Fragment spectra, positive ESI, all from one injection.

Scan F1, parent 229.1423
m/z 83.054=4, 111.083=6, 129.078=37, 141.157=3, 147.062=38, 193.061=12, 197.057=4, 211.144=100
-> Ion formula C12H21O4+; adduct and structure open. A better scan would help confirm this. Some main peaks are unassigned, so the spectrum may be mixed. tR 0.1 min.

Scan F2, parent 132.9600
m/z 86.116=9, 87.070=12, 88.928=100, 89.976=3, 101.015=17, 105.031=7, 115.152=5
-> Likely inorganic or metal-containing ion. A better scan would help confirm this. tR 0.3 min.

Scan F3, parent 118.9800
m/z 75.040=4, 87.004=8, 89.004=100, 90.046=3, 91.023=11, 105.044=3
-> Likely inorganic or metal-containing ion. A better scan would help confirm this. tR 0.4 min.

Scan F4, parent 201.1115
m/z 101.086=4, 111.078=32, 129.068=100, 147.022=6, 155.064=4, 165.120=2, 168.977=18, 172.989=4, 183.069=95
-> Ion formula probably C10H17O4+. A better scan would help confirm this. Some main peaks are unassigned, so the spectrum may be mixed. tR 1.1 min.

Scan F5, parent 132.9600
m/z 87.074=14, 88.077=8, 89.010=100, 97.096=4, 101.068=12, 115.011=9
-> Likely inorganic or metal-containing ion. A better scan would help confirm this. tR 1.3 min.

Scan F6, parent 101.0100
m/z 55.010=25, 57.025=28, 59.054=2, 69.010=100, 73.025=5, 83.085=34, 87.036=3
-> Likely inorganic or metal-containing ion. A better scan would help confirm this. tR 1.4 min.

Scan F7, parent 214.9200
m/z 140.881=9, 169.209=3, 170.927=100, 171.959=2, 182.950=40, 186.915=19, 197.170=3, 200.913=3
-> Likely inorganic or metal-containing ion. tR 1.5 min.

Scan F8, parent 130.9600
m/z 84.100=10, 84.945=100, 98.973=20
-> Likely inorganic or metal-containing ion. tR 1.6 min.

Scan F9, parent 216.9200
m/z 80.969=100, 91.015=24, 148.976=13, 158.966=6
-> Likely inorganic or metal-containing ion. tR 1.7 min.

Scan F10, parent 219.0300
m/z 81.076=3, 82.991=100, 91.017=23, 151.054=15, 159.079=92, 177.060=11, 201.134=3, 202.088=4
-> Likely inorganic or metal-containing ion. A better scan would help confirm this. tR 1.8 min.

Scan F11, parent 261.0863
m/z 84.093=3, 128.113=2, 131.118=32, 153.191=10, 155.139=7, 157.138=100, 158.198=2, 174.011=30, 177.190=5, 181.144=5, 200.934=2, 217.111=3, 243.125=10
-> Ion formula probably C8H18N2NaO4S+. A better scan would help confirm this. Some main peaks are unassigned, so the spectrum may be mixed. tR 1.8 min.

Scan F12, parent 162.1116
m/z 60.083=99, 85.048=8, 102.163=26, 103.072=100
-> Ion formula probably C7H16NO3+. A better scan would help confirm this. Some main peaks are unassigned, so the spectrum may be mixed. tR 1.9 min.

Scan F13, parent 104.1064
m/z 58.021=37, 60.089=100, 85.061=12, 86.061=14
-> Ion formula probably C5H14NO+. A better scan would help confirm this. Some main peaks are unassigned, so the spectrum may be mixed. tR 1.9 min.

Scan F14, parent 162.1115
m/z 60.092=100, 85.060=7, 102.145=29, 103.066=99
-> Ion formula probably C7H16NO3+. A better scan would help confirm this. Some main peaks are unassigned, so the spectrum may be mixed. tR 1.9 min.

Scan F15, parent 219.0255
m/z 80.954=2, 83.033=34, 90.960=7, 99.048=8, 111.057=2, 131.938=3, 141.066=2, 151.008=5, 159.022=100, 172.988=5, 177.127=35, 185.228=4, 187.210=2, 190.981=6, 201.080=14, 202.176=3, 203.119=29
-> Likely inorganic or metal-containing ion. A better scan would help confirm this. tR 1.9 min.

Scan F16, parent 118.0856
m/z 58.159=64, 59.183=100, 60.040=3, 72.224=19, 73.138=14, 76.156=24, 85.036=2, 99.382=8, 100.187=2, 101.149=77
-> Ion formula probably C5H12NO2+. A better scan would help confirm this. Some main peaks are unassigned, so the spectrum may be mixed. tR 1.9 min.

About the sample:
Organism: Homo sapiens
MS platform: LTQ Orbitrap Velos (Thermo Scientific)
Preparation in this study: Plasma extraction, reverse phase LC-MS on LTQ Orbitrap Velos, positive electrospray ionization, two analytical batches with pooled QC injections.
Material: maternal plasma
Title: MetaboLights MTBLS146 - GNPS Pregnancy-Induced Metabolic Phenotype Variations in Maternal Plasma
